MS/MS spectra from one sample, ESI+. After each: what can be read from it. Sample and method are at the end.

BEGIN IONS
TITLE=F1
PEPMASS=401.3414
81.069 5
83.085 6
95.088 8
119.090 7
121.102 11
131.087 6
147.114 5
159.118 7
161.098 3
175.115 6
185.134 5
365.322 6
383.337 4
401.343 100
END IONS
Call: Low-mass fragments fit 83.085 C6H11+, 81.069 C6H9+. No confident formula. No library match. Eluted at 424 s.

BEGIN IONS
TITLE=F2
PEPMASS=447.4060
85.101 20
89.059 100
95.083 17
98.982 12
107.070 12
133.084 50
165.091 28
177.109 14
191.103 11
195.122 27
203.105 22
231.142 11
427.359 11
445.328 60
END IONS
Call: Best ion formula, uncertain: C26H55O5+. A better scan would help confirm this. Eluted at 431 s.

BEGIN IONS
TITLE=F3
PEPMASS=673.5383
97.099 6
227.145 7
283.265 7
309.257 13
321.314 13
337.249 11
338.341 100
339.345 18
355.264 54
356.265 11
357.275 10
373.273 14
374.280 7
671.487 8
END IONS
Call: Ion formula C42H73O6+; adduct and structure open. A better scan would help confirm this. Some main peaks are unassigned, so the spectrum may be mixed. Eluted at 444 s.

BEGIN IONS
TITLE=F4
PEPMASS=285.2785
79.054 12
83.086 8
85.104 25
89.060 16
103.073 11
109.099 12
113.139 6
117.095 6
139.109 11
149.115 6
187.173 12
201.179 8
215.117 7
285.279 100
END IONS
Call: Fragments: 83.086 C6H11+, 79.054 C6H7+. Ion formula C18H37O2+; adduct and structure open. Eluted at 435 s.

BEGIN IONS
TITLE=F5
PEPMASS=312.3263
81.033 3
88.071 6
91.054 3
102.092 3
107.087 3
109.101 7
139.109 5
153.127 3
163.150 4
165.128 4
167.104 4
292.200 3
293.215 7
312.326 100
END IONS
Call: Best ion formula, uncertain: C20H42NO+. A better scan would help confirm this. Eluted at 444 s.

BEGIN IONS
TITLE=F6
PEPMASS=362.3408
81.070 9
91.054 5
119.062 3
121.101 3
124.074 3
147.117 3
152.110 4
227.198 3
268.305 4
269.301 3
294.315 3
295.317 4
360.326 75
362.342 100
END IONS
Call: Fragments: 294.315 C20H40N+, 121.101 C9H13+, 91.054 C7H7+, 81.070 C6H9+. Best ion formula, uncertain: C24H44NO+. Eluted at 441 s.

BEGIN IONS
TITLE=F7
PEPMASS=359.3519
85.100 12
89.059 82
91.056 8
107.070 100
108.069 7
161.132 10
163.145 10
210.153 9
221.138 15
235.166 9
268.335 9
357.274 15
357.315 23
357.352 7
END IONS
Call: C22H47O3+; most likely C22H46O3 as [M+H]+. No structure assigned. A better scan would help confirm this. Confidence 0.92. Eluted at 451 s.
Ranked candidates for C22H46O3 [M+H]+: 2-(2-octadecoxyethoxy)ethanol, CCCCCCCCCCCCCCCCCCOCCOCCO 46%; 2-[2-(16-methylheptadecoxy)ethoxy]ethanol, CC(C)CCCCCCCCCCCCCCCOCCOCCO 3%; 2-methoxy-3-octadecoxypropan-1-ol, CCCCCCCCCCCCCCCCCCOCC(CO)OC 3%; other 48%

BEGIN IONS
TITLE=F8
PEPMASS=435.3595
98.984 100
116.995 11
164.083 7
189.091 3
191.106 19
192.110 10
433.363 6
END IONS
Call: C24H52O4P+; most likely C24H51O4P as [M+H]+. No structure assigned. Likely class: Organic phosphoric acids and derivatives. Confidence 0.85. Eluted at 454 s.
Ranked candidates for C24H51O4P [M+H]+: Tris(2-ethylhexyl)phosphate, CCCCC(CC)COP(=O)(OCC(CC)CCCC)OCC(CC)CCCC 30%; trioctyl phosphate, CCCCCCCCOP(=O)(OCCCCCCCC)OCCCCCCCC 8%; other 62%

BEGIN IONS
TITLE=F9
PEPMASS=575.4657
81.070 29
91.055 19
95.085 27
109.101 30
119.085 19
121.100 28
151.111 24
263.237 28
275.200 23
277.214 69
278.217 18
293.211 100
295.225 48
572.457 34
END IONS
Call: Assigned ions: 295.225 C18H31O3+, 293.211 C18H29O3+, 109.101 C8H13+, 81.070 C6H9+. Best ion formula, uncertain: C36H63O5+. Confidence 0.60. Eluted at 421 s.

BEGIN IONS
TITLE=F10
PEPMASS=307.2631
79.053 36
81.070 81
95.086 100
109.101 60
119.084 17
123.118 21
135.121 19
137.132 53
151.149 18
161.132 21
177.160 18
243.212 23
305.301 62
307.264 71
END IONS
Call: Low-mass fragments fit 161.132 C12H17+, 137.132 C10H17+, 109.101 C8H13+, 95.086 C7H11+, 81.070 C6H9+. No confident formula. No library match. Eluted at 423 s.

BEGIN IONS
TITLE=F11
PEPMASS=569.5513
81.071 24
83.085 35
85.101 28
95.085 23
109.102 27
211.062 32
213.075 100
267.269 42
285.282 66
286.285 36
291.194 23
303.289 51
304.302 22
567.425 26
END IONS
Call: Best ion formula, uncertain: C36H73O4+. A better scan would help confirm this. Eluted at 437 s.

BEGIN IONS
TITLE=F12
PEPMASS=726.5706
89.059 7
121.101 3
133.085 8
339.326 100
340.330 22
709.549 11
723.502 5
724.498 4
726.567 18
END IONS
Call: C38H80NO11+; most likely C38H76O11 as [M+NH4]+. No structure assigned. Confidence 0.75. Eluted at 419 s.
Ranked candidates for C38H76O11 [M+NH4]+: CCCCCCCCC=CCCCCCCCCOCCOCCOCCOCCOCCOCCOCCOCCOCCOCCO 23%; CCCCCCCCCCCCCCCCCCCC(=O)OCCOCCOCCOCCOCCOCCOCCOCCOCCO (in silico) 11%; other 66%

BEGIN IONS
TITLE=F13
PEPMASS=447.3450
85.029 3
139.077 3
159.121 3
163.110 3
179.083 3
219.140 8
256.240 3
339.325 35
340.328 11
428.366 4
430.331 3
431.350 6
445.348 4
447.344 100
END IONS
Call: Best ion formula, uncertain: C28H47O4+. A better scan would help confirm this. Confidence 0.76. Eluted at 455 s.

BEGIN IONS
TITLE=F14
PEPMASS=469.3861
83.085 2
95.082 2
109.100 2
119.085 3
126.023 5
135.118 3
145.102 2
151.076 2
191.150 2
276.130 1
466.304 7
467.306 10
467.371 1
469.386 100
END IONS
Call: Best ion formula, uncertain: C26H54NaO5+. This ion alone may not settle the call. Eluted at 430 s.

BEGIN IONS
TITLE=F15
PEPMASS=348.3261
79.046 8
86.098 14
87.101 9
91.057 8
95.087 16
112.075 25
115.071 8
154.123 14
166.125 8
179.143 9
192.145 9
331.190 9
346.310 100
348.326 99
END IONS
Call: Peaks explained: 179.143 C12H19O+, 154.123 C9H16NO+, 112.075 C6H10NO+. Ion formula C23H42NO+; adduct and structure open. Eluted at 415 s.

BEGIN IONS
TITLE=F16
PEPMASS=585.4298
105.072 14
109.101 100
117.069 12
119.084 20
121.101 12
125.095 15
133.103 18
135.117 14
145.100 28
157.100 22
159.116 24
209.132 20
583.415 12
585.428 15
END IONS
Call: Peaks explained: 145.100 C11H13+, 109.101 C8H13+. [M+H]+ of C40H56O3; a weak lead is Antheraxanthin, CC(C=CC=C(C)C=CC1=C(C)CC(O)CC1(C)C)=CC=CC=C(C)C=CC=C(C)C=CC12OC1(C)CC(O)CC2(C)C or something close to it. Likely class: Prenol lipids. Confidence 0.62. Eluted at 417 s.
Ranked candidates for C40H56O3 [M+H]+: capsanthin, CC(C=CC=C(C)C=CC(=O)C1(C)CC(O)CC1(C)C)=CC=CC=C(C)C=CC=C(C)C=CC1=C(C)CC(O)CC1(C)C 30%; Antheraxanthin, CC(C=CC=C(C)C=CC1=C(C)CC(O)CC1(C)C)=CC=CC=C(C)C=CC=C(C)C=CC12OC1(C)CC(O)CC2(C)C 26%; CC(=O)CCCC(C)(C)C(=O)C=CC(C)=CC=CC(C)=CC=CC=C(C)C=CC=C(C)C=CC12OC1(C)CCCC2(C)C 6%; other 38%

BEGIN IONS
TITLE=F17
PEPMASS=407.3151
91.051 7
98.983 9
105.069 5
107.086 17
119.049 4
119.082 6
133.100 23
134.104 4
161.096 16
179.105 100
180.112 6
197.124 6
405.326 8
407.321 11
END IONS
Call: Best ion formula, uncertain: C25H43O4+. A better scan would help confirm this. Confidence 0.78. Eluted at 421 s.

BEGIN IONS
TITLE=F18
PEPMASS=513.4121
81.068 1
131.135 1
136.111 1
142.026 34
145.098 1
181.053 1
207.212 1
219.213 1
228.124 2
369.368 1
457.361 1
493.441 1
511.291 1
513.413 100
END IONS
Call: Best ion formula, uncertain: C28H58NaO6+. This ion alone may not settle the call. Eluted at 425 s.

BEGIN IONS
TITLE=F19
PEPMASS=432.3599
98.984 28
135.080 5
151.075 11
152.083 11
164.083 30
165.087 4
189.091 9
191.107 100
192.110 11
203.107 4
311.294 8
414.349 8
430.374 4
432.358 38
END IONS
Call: Low-mass fragments fit 151.075 C9H11O2+. Candidate ion formulas, none certain: C24H51NO3P+ 0.15. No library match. Eluted at 453 s.

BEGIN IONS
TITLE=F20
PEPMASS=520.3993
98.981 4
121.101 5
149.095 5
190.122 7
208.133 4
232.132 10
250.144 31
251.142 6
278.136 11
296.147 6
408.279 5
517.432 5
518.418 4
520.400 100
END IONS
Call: Best ion formula, uncertain: C31H54NO5+. Eluted at 453 s.

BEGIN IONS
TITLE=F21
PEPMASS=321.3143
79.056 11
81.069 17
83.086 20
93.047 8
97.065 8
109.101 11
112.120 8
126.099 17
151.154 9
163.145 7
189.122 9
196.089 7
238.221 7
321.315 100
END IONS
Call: Ion formula C22H41O+; adduct and structure open. A better scan would help confirm this. Eluted at 445 s.

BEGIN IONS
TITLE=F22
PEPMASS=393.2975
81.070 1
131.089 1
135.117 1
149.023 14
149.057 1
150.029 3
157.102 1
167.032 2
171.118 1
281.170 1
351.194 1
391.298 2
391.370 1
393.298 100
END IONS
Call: Best ion formula, uncertain: C22H42NaO4+. A better scan would help confirm this. Eluted at 435 s.

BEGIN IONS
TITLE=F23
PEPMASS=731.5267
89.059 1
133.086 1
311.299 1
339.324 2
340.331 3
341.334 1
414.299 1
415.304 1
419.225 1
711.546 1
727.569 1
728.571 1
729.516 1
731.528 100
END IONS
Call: Best ion formula, uncertain: C38H76NaO11+. This ion alone may not settle the call. Eluted at 416 s.

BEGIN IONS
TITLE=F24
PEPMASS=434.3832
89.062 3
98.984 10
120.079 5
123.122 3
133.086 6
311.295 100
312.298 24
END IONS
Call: Ion formula C24H52NO5+; adduct and structure open. Some main peaks are unassigned, so the spectrum may be mixed. Eluted at 414 s.

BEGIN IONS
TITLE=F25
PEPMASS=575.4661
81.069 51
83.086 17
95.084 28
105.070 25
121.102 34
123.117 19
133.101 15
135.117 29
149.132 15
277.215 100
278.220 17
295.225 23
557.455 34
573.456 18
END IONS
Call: Losses from the precursor: H2O to 557.455. Peaks explained: 557.455 C36H61O4+, 277.215 C18H29O2+, 81.069 C6H9+. Best ion formula, uncertain: C36H63O5+. Confidence 0.69. Eluted at 451 s.

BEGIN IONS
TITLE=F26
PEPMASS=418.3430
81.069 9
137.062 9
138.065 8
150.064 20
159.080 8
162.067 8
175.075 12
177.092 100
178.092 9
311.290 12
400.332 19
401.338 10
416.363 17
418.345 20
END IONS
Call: Losses from the precursor: H2O to 400.332. Low-mass fragments fit 81.069 C6H9+. No confident formula. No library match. Eluted at 438 s.

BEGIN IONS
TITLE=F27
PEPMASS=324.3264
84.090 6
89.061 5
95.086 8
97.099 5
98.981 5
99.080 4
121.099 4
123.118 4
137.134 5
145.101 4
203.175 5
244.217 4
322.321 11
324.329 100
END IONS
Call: Low-mass fragments fit 99.080 C6H11O+, 95.086 C7H11+. No confident formula. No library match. Eluted at 444 s.

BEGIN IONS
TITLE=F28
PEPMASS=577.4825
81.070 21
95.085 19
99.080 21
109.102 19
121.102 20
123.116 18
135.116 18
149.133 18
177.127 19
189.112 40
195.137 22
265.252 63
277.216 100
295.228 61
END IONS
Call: Best ion formula, uncertain: C36H65O5+. Confidence 0.63. Eluted at 429 s.

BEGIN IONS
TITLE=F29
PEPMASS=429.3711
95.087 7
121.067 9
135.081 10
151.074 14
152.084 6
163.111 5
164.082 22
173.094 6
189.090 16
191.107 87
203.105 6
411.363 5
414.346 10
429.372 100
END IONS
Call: Best ion formula, uncertain: C29H49O2+. A better scan would help confirm this. Confidence 0.87. Eluted at 456 s.

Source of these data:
Source: Homo sapiens
MS platform: maXis
Method: RP C18 LC-MS/MS positive, maXis qTOF
Material: feces (swab extract)
Extract: 90% ethanol
Data set: AMG 500 antibiotics 09222016
